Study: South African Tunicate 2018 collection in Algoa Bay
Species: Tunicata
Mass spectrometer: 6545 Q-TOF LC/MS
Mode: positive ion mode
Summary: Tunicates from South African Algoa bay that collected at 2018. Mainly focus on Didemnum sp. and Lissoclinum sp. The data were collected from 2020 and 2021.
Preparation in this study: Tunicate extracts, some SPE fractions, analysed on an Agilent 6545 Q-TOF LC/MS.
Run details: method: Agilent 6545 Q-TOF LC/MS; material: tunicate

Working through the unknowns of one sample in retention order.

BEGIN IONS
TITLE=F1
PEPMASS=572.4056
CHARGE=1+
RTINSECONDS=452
529.362 100 C27H55NaO6P+ loss of C2H5N
120.966 57
530.366 46
449.395 44 C27H54NaO3+ loss of C2H6NO3P
145.996 23
531.366 15
450.398 14
511.351 11 C27H53NaO5P+ loss of C2H7NO
83.086 10 C6H11+
57.071 8
75.043 6 C3H7O2+
512.359 6
451.403 5
177.993 5
196.952 5
95.083 5
85.103 5
512.386 5
196.059 4
298.219 4
73.066 4
91.065 3
512.479 3
135.068 3
END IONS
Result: Tentatively the lipid LPE O-24:1 (C29H60NO6P, [M+Na]+). Confidence 0.63.

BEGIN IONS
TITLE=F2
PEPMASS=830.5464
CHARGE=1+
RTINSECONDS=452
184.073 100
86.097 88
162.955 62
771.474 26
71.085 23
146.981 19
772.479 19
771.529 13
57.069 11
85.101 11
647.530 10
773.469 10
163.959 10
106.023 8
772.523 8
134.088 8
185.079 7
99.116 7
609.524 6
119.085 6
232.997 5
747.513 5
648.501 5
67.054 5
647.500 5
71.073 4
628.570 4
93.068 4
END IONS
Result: Mass differences fit C3H9N to 771.474. Low-mass fragments fit 119.085 C9H11+, 99.116 C7H15+, 86.097 C5H12N+, 85.101 C6H13+, 71.085 C5H11+. No confident formula. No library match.

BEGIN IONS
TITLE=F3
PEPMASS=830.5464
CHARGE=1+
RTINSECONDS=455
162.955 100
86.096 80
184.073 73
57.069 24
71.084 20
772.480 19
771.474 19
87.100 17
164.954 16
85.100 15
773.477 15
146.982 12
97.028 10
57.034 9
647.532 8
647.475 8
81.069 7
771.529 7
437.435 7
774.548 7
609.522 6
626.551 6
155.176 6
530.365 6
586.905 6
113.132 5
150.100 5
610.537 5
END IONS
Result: Mass differences fit C3H9N to 771.474. Low-mass fragments fit 113.132 C8H17+, 86.096 C5H12N+, 81.069 C6H9+, 57.034 C3H5O+. No confident formula. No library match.

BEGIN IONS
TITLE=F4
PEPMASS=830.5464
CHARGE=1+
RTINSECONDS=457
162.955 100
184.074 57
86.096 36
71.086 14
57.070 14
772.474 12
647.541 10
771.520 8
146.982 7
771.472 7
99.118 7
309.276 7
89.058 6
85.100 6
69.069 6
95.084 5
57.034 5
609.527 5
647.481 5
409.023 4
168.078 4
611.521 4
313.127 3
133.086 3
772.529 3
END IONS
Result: Low-mass fragments fit 86.096 C5H12N+, 85.100 C6H13+, 71.086 C5H11+, 57.070 C4H9+. No confident formula. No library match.

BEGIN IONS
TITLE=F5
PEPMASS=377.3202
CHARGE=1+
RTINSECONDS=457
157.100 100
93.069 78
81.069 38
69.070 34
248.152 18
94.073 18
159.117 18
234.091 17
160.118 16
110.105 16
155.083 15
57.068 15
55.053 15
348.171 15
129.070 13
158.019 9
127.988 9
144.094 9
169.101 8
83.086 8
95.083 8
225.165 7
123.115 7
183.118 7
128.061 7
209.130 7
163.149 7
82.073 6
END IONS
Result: Ion formula probably C28H41+. A better scan would help confirm this. Much of the strong signal is not assigned to this ion.

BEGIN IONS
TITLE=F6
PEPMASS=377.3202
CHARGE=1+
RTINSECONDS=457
157.101 100 C12H13+
141.070 90 C11H9+
142.077 70 C11H10+•
77.038 57 C6H5+
91.054 36 C7H7+
167.086 36 C13H11+
93.070 31 C7H9+
209.132 29 C16H17+ loss of C12H24
81.070 26 C6H9+
143.082 25
128.061 24 C10H8+•
265.049 24
221.130 23
57.069 22
107.084 19
56.057 19
195.116 18 C15H15+ loss of C13H26
67.055 17 C5H7+
155.084 16
168.091 16
179.082 15
92.037 15
147.114 13
79.056 12
131.000 10
156.094 9
103.052 9
109.100 6
END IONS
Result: Ion formula probably C28H41+. Confidence 0.59.

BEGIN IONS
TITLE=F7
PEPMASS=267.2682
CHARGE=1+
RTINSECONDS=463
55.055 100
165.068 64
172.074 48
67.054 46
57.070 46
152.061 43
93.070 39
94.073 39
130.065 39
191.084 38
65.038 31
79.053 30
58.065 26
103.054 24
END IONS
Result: The ion is C18H35O+. A better scan would help confirm this.

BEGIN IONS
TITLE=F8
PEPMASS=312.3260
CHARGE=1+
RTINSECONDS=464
57.070 100 C4H9+
55.055 57 C4H7+
69.071 36 C5H9+
57.033 24 C3H5O+
69.031 23
129.069 20
142.078 17
185.093 16
81.071 16
97.029 13
102.092 11 C5H12NO+
106.074 10
117.070 9
193.102 8
79.053 8
58.065 6 C3H8N+
67.055 5 C5H7+
131.078 4
65.041 3
172.092 3
END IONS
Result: Ion formula probably C20H42NO+. Confidence 0.85.
Candidates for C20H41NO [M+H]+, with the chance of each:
  Icosanamide, CCCCCCCCCCCCCCCCCCCC(N)=O (0.37)
  other (0.63)
